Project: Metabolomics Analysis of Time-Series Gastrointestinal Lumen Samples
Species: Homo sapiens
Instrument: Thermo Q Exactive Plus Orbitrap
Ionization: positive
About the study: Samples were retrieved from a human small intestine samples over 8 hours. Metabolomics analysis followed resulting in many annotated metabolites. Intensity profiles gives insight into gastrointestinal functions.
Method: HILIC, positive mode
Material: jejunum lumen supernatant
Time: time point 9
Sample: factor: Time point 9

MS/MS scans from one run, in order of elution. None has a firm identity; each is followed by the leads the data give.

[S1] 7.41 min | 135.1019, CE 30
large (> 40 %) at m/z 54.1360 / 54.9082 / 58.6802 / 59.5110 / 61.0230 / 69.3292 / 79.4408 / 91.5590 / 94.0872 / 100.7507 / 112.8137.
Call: Likely formula C6H14O3 ([M+H]+, ion C6H15O3+). Much of the strong signal is not assigned to this ion.

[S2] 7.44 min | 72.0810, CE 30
large (> 40 %) at m/z 55.0547 [C4H7+ (NH3 lost)] / 72.0810 [C4H10N+ (precursor)].
medium (10–40 %) at m/z 57.0577.
Call: Ion formula C4H10N+; adduct and structure open.

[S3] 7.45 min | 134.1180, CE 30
large (> 40 %) at m/z 72.0810 [C4H10N+ (C2H6O2 lost)].
medium (10–40 %) at m/z 92.0708 [C3H10NO2+ (C3H6 lost)].
small (≤ 10 %) at m/z 116.1073 [C6H14NO+ (H2O lost)].
Call: Likely formula C6H15NO2 ([M+H]+, ion C6H16NO2+).
Possible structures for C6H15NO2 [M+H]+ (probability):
  Ethyl diethanolamine, CCN(CCO)CCO, p=12%
  3-(propan-2-ylamino)propane-1,2-diol, CC(C)NCC(O)CO, p=4%
  other, p=84%

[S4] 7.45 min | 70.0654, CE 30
large (> 40 %) at m/z 70.0654 [C4H8N+ (precursor)].
small (≤ 10 %) at m/z 53.0391 [C4H5+ (NH3 lost)] / 55.0420 / 68.0497.
Call: Ion formula C4H8N+; adduct and structure open. May be an in-source fragment.

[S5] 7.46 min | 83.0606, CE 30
large (> 40 %) at m/z 83.0606 [C4H7N2+ (precursor)].
small (≤ 10 %) at m/z 55.0547 / 56.0499 [C3H6N+ (HCN lost)].
Call: Likely formula C4H6N2 ([M+H]+, ion C4H7N2+). A better scan would help confirm this.
Possible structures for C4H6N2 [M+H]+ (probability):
  Fomepizole, Cc1cn[nH]c1, p=29%
  4-methylimidazole, Cc1cnc[nH]1, p=7%
  2-Methylimidazole, Cc1ncc[nH]1, p=6%
  other, p=58%

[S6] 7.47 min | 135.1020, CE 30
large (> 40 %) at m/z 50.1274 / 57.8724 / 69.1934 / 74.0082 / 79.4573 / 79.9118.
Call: Ion formula C6H15O3+; adduct and structure open. A better scan would help confirm this. Much of the strong signal is not assigned to this ion.

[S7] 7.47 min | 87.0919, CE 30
large (> 40 %) at m/z 70.0654 [C4H8N+ (NH3 lost)].
medium (10–40 %) at m/z 87.0920 [C4H11N2+ (precursor)].
Call: Likely formula C4H10N2 ([M+H]+, ion C4H11N2+). A better scan would help confirm this.
Possible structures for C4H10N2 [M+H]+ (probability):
  2-methylcyclopropane-1,1-diamine, CC1CC1(N)N, p=11%
  1-imino-2-methylpropan-2-amine, CC(C)(N)C=N, p=6%
  3-iminobutan-2-amine, CC(=N)C(C)N, p=4%
  cyclopropylmethanediamine, NC(N)C1CC1, p=3%
  other, p=76%

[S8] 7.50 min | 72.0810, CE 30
large (> 40 %) at m/z 55.0546 [C4H7+ (NH3 lost)] / 72.0810 [C4H10N+ (precursor)].
medium (10–40 %) at m/z 57.0577.
Call: Ion formula C4H10N+; adduct and structure open. May be an in-source fragment.
